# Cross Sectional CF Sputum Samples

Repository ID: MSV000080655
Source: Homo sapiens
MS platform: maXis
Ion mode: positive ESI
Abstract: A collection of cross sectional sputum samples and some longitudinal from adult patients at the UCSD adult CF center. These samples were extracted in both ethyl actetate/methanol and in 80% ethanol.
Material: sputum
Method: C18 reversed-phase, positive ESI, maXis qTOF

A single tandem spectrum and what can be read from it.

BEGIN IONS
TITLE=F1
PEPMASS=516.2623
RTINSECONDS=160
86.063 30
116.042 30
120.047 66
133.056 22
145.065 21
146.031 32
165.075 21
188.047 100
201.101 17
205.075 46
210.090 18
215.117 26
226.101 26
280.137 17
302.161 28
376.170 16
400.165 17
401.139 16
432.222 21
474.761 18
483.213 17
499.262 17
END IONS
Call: Best ion formula, uncertain: C26H38N5O4S+. Confidence 0.56.
Peak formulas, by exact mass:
- 120.047 = C4H10NOS+
- 145.065 = C10H9O+
- 188.047 = C11H8O3+•
- 215.117 = C13H15N2O+
- 226.101 = C10H16N3OS+
- 280.137 = C15H22NO2S+
- 302.161 = C15H20N5O2+
- 376.170 = C19H26N3O3S+
- 401.139 = C20H23N3O4S+•
- 499.262 = C26H37N5O3S+•
Ranked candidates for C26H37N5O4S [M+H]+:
- Cc1ncsc1-c1ccc(CNC(=O)C2CC(O)CN2C(=O)C(NC(=O)CCCN)C(C)(C)C)cc1, p=42%
- something else, p=58%
